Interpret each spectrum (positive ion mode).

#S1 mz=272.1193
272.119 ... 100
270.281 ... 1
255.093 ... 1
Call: Ion formula C18H14N3+; adduct and structure open. This scan alone may not settle the call. Retention time: 8.6 min.

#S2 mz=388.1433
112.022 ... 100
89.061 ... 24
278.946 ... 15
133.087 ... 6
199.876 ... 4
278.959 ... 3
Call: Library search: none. Candidate ion formulas, none certain: C17H26NO7S+ (score 0.13, explains 39%). Small ions: 133.087 C6H13O3+. Retention time: 1.5 min.

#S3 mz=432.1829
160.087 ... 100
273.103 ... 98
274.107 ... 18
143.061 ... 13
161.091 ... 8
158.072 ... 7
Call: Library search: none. Candidate ion formulas, none certain: C19H26N7O3S+ (score 0.14, explains 92%). Small ions: 160.087 C9H10N3+, 158.072 C9H8N3+, 143.061 C9H7N2+. Retention time: 8.4 min.

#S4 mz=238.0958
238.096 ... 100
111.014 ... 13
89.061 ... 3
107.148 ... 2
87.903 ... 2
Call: Ion formula C12H13N3NaO+; adduct and structure open. Another ion of the same compound would help confirm this. Retention time: 6.9 min.

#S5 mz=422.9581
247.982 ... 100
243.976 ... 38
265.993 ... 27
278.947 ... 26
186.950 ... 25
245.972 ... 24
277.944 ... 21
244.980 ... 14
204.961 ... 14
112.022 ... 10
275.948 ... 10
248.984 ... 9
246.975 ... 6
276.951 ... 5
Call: Likely inorganic or metal-containing ion. Confidence 0.80. Retention time: 1.5 min.

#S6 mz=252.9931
141.978 ... 100 [C5H4NS2+ (C5H5NS lost)]
111.014 ... 27 [C5H5NS+•]
252.993 ... 16 [precursor]
142.986 ... 9
143.974 ... 7
Call: Tentatively 2-(pyridin-2-yltrisulfanyl)pyridine, c1ccc(SSSc2ccccn2)nc1 (C10H8N2S3, [M+H]+). Class: Pyridines and derivatives. Confidence 0.52. Retention time: 9.4 min.
Possible structures for C10H8N2S3 [M+H]+ (probability): 2-(pyridin-2-yltrisulfanyl)pyridine, c1ccc(SSSc2ccccn2)nc1: 0.52 | 3-(pyridin-3-yltrisulfanyl)pyridine, c1cncc(SSSc2cccnc2)c1: 0.04 | 4-(pyridin-4-yltrisulfanyl)pyridine, c1cc(SSSc2ccncc2)ccn1: 0.03 | not listed: 0.41

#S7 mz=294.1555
157.050 ... 100
158.053 ... 11
133.050 ... 5 [C5H9O4+ (C7H15NO3 lost)]
92.042 ... 4
185.045 ... 4
203.092 ... 4
288.155 ... 3
133.107 ... 3
105.019 ... 3
Call: Likely Triethyl citrate, CCOC(=O)CC(O)(CC(=O)OCC)C(=O)OCC (C12H20O7, [M+NH4]+). Confidence 0.86. Retention time: 7.0 min.
Possible structures for C12H20O7 [M+NH4]+ (probability): Triethyl citrate, CCOC(=O)CC(O)(CC(=O)OCC)C(=O)OCC: 0.86 | not listed: 0.14

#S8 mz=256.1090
186.067 ... 100 [C10H8N3O+ (C4H6O lost)]
187.070 ... 9
Call: Tentative composition C14H14N3O2+. Confidence 0.70. Retention time: 9.4 min.

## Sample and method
Organism: Homo sapiens
Acquired on: Q Exactive
Sample: material: cultured cells
Study: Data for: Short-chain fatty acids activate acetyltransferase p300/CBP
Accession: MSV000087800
